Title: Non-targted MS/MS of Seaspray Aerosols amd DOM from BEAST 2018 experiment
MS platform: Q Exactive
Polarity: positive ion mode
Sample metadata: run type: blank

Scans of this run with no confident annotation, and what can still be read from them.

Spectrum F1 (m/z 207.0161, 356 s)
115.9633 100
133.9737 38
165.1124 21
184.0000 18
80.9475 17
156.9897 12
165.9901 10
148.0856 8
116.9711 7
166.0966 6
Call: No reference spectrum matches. No confident formula.

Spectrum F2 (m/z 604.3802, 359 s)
177.1261 100 C12H17O+ (*Cc1cc(C)c(O)c(C(C)(C)C)c1)
263.1623 55 C16H23O3+ (*CCOC(=O)CCc1cc(C)c(O)c(C(C)(C)C)c1)
207.1001 54 C12H15O3+
87.0435 33 C4H7O2+
121.0639 17 C8H9O+
163.0742 12 C10H11O2+
219.1363 8 C14H19O2+ (*C(=O)CCc1cc(C)c(O)c(C(C)(C)C)c1)
475.2293 3
161.0950 2
Call: [M+NH4]+ of C34H50O8, probably Cc1cc(CCC(=O)OCCOCCOCCOC(=O)CCc2cc(C)c(O)c(C(C)(C)C)c2)cc(C(C)(C)C)c1O.
Candidates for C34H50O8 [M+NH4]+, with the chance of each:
- Cc1cc(CCC(=O)OCCOCCOCCOC(=O)CCc2cc(C)c(O)c(C(C)(C)C)c2)cc(C(C)(C)C)c1O, p=85%
- not listed, p=15%

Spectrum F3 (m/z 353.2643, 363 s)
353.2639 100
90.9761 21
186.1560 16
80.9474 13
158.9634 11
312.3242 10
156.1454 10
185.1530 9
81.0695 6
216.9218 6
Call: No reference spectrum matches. No confident formula.
